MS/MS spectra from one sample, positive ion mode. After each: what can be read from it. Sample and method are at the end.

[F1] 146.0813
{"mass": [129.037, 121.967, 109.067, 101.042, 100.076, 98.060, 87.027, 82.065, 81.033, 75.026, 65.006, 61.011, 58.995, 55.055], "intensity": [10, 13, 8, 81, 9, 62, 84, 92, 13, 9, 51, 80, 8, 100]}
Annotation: [M+H]+ of C6H11NO3; a weak lead is N-Isobutyrylglycine, CC(C)C(=O)NCC(=O)O or something close to it. The spectrum may be mixed. Retention time: 0.2 min. Collision energy 30.

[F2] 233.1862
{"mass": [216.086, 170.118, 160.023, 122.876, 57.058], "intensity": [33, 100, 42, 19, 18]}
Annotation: Ion formula probably C11H25N2O3+. The spectrum may be mixed. Retention time: 0.2 min. Collision energy 30.

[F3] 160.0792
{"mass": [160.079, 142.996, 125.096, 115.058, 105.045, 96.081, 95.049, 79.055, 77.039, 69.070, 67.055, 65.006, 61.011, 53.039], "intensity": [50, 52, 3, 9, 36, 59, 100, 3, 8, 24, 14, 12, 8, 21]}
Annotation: [M+H]+ of C7H13NOS; a weak lead is 6-methylsulfinylhexanenitrile, C[S+]([O-])CCCCCC#N or something close to it. Retention time: 0.2 min. Collision energy 30.
Peak assignments: 160.079 C7H14NOS+ (precursor); 115.058 C6H11S+ loss of CH3NO; 96.081 C6H10N+ loss of CH4OS; 95.049 C6H7O+ loss of CH7NS; 77.039 C6H5+ loss of CH9NOS; 69.070 C5H9+ loss of C2H5NOS; 67.055 C5H7+ loss of C2H7NOS; 65.006 CH5OS+ loss of C6H9N; 61.011 C2H5S+ loss of C5H9NO; 53.039 C4H5+ loss of C3H9NOS
Structure candidates for C7H13NOS [M+H]+, most likely first: 0.37 6-methylsulfinylhexanenitrile, C[S+]([O-])CCCCCC#N; 0.07 6-(methylthio)hexanenitrile oxide, CSCCCCCC#[N+][O-]; 0.56 other

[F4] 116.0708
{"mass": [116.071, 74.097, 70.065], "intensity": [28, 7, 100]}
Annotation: [M+H]+ of C5H9NO2; probably Proline, O=C(O)C1CCCN1 or a near isomer. Class: Carboxylic acids and derivatives. Retention time: 0.2 min. Collision energy 30.
Peak assignments: 116.071 C5H10NO2+ (precursor); 70.065 C4H8N+ loss of CH2O2
Structure candidates for C5H9NO2 [M+H]+, most likely first: 0.43 Proline, O=C(O)C1CCCN1; 0.03 2-(prop-1-enylamino)acetic acid, CC=CNCC(=O)O; 0.54 other

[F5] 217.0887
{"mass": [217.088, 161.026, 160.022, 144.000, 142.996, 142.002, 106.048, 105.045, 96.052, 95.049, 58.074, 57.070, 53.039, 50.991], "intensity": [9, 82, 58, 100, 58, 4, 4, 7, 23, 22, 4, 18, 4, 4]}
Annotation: Probably not a sample metabolite as such: magnesium adduct ion, MgC4H16N3O4Na+. Retention time: 0.2 min. Collision energy 30.

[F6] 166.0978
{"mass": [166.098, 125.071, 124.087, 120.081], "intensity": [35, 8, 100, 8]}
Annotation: Likely formula C8H11N3O ([M+H]+, ion C8H12N3O+). Retention time: 0.1 min. Collision energy 30.
Peak assignments: 166.098 C8H12N3O+ (precursor); 125.071 C6H9N2O+ loss of C2H3N; 124.087 C6H10N3+ loss of C2H2O

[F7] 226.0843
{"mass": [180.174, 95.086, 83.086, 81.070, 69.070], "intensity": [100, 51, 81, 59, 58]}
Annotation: Likely formula C9H17NO3 ([M+K]+, ion C9H17KNO3+). Class: Fatty Acyls. Another ion of the same compound would help confirm this. Retention time: 0.1 min. Collision energy 30.
Peak assignments: 95.086 C7H11+ loss of C2H6KNO3; 83.086 C6H11+ loss of C3H6KNO3; 81.070 C6H9+ loss of C3H8KNO3; 69.070 C5H9+ loss of C4H8KNO3

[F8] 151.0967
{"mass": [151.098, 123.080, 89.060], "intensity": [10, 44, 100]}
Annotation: Likely formula C6H14O4 ([M+H]+, ion C6H15O4+). Retention time: 0.2 min. Collision energy 30.
Peak assignments: 151.098 C6H15O4+ (precursor); 89.060 C4H9O2+ loss of C2H6O2
Structure candidates for C6H14O4 [M+H]+, most likely first: 0.16 Triethylene glycol, OCCOCCOCCO; 0.84 other

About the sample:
Source: Arabidopsis thaliana
Acquired on: Thermo Q Exactive HF hybrid Orbitrap
Material: plant tissue
Method: HILIC amide, positive mode
Study: Arabidopsis Nit1 knockout metabolomics
